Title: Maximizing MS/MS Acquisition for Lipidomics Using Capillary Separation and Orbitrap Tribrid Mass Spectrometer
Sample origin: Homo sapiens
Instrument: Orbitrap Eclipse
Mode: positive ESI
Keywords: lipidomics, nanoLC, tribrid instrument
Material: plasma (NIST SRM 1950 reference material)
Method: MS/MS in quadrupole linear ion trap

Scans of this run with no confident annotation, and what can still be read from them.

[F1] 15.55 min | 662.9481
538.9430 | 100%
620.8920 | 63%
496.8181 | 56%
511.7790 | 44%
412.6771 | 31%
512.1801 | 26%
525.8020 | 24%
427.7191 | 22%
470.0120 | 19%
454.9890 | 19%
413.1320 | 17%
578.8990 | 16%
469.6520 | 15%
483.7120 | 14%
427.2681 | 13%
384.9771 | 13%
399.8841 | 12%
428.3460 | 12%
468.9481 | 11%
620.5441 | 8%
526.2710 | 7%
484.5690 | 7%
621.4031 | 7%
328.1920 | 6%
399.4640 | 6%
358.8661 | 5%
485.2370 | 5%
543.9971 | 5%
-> Reads as inorganic or metal-containing ion. Confidence 0.65.

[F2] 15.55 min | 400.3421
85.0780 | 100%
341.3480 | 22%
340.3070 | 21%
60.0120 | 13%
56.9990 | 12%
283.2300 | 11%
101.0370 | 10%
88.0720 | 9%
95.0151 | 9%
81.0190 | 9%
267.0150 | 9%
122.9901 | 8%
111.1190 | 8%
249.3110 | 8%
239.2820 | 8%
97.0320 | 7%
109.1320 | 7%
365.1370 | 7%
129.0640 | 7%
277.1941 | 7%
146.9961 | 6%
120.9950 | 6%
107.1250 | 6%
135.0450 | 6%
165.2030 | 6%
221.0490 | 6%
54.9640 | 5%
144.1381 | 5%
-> Ion formula probably C23H46NO4+.

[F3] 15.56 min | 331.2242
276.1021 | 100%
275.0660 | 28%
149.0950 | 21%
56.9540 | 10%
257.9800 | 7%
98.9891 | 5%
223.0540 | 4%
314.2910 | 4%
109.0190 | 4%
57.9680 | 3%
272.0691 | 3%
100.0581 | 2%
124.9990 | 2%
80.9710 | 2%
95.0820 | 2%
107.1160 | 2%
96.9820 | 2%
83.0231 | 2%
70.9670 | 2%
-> Ion formula probably C19H32NaO3+. This ion alone may not settle the call. Some main peaks are unassigned, so the spectrum may be mixed.

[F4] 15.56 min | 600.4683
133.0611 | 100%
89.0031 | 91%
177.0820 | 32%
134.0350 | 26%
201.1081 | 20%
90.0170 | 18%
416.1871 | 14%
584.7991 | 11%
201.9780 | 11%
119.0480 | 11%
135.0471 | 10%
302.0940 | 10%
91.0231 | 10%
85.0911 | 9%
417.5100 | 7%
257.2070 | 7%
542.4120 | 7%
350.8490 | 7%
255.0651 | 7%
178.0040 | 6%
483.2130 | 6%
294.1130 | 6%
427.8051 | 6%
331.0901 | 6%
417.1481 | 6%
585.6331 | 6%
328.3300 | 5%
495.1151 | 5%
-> Ion formula probably C30H66NO10+. A better scan would help confirm this. Some main peaks are unassigned, so the spectrum may be mixed.

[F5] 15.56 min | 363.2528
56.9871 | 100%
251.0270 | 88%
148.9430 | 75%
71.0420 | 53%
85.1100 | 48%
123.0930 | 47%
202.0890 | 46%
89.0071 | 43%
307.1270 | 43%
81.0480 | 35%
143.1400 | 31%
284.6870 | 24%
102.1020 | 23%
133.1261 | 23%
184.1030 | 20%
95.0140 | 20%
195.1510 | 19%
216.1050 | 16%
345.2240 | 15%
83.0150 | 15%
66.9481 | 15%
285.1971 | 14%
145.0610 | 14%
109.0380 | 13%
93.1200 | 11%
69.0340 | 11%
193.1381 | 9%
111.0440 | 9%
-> No confident formula. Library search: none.

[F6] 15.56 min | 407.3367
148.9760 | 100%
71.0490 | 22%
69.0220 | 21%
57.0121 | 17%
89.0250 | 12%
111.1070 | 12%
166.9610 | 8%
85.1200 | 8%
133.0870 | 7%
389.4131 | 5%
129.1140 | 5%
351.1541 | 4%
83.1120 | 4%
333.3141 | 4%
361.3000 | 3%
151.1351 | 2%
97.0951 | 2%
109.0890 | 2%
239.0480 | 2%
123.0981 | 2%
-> Ion formula probably C22H47O6+. This ion alone may not settle the call. Some main peaks are unassigned, so the spectrum may be mixed.

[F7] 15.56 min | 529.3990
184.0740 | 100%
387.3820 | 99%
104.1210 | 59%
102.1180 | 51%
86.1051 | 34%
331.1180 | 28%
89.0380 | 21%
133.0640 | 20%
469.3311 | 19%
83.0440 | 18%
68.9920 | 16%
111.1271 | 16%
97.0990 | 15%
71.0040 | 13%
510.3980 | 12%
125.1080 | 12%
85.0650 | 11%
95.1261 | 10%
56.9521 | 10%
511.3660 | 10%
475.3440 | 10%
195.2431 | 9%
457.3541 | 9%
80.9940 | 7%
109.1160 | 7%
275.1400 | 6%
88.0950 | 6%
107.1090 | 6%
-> No confident formula. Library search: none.

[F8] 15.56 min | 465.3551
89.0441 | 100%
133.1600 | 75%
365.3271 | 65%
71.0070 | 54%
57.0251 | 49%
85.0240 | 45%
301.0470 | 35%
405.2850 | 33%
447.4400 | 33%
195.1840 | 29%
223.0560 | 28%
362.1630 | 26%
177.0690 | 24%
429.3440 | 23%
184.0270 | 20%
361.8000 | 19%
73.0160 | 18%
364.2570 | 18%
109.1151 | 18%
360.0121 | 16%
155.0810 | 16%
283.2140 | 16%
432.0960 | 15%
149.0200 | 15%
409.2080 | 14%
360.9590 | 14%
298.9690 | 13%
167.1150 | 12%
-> No confident formula. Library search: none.

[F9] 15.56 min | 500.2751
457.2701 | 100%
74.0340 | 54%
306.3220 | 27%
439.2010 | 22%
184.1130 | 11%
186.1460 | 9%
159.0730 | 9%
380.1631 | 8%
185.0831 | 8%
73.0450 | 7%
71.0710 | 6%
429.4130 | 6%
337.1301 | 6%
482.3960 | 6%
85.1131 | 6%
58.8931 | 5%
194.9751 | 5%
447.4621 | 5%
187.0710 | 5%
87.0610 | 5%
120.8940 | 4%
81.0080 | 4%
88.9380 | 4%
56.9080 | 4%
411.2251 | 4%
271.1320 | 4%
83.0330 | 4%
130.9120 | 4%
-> The ion is C23H44NNaO7P+. This ion alone may not settle the call.

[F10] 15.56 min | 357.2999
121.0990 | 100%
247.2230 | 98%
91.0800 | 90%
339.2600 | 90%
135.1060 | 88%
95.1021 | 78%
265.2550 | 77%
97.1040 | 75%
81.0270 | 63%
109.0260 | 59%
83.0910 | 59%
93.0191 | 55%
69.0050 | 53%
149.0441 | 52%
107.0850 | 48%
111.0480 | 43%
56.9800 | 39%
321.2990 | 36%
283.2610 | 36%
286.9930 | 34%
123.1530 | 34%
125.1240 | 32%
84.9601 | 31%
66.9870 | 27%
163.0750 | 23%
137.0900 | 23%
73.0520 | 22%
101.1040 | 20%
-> Ion formula probably C21H41O4+. Some main peaks are unassigned, so the spectrum may be mixed.

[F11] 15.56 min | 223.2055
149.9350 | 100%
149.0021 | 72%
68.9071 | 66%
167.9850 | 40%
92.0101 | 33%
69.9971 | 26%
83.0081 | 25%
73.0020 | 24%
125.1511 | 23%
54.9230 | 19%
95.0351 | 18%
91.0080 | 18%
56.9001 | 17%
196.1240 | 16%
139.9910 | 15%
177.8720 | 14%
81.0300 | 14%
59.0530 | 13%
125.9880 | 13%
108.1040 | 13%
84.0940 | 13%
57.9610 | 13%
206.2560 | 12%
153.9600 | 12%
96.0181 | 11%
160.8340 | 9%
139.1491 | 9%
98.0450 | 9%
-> Ion formula probably C15H27O+. Some main peaks are unassigned, so the spectrum may be mixed.

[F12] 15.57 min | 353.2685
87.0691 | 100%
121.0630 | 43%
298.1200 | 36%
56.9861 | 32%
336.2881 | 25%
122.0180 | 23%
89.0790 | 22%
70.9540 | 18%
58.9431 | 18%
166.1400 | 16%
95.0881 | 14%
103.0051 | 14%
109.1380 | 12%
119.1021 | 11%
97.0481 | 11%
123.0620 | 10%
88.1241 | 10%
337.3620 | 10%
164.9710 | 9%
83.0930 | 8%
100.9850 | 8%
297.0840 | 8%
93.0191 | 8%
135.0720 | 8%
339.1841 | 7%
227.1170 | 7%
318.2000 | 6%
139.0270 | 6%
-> The ion is C21H37O4+. A better scan would help confirm this. Some main peaks are unassigned, so the spectrum may be mixed.

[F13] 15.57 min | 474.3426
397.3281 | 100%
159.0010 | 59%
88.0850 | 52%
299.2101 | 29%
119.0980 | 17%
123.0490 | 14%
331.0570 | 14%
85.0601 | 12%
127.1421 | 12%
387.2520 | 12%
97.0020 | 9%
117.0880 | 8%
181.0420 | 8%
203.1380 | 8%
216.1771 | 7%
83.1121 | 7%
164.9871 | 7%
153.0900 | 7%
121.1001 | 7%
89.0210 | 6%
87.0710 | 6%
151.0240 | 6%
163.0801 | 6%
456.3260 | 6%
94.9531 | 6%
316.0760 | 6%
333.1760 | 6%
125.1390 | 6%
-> The ion is C25H48NO7+. A better scan would help confirm this.

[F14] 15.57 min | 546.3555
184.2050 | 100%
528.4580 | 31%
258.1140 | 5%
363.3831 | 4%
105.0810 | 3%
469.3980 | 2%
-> A weak lead: LPC 20:3, C28H52NO7P, [M+H]+. A better scan would help confirm this. Confidence 0.68.
Peak formulas, by exact mass: 184.2050 C12H26N+

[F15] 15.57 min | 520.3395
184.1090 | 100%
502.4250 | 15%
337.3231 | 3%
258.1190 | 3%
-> Ion formula probably C26H51NO7P+. Confidence 0.65.
Peak formulas, by exact mass: 184.1090 C6H19NO3P+

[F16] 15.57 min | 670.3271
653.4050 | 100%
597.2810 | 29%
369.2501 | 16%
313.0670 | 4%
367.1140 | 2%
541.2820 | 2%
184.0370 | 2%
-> Ion formula probably C33H54NO9P2+. A better scan would help confirm this. Some main peaks are unassigned, so the spectrum may be mixed.

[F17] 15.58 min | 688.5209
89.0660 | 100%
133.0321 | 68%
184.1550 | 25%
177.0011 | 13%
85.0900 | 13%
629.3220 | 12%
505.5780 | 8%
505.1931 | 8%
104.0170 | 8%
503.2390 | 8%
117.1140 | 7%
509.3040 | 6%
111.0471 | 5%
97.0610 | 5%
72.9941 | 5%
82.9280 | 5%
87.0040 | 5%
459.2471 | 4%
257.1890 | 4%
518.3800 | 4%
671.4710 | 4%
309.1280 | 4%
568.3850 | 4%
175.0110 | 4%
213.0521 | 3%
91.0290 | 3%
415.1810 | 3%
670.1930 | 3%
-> Ion formula probably C34H74NO12+. A better scan would help confirm this. Some main peaks are unassigned, so the spectrum may be mixed.

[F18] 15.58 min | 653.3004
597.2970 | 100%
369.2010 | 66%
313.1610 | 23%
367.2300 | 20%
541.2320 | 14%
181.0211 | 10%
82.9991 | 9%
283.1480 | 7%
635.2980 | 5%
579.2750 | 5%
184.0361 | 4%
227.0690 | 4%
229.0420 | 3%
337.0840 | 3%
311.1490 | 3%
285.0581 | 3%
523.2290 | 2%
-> Ion formula probably C33H51O9P2+. This ion alone may not settle the call.

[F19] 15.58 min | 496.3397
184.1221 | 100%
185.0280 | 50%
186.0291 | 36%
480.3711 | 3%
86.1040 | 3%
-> The ion is C24H51NO7P+. A better scan would help confirm this. Some main peaks are unassigned, so the spectrum may be mixed.
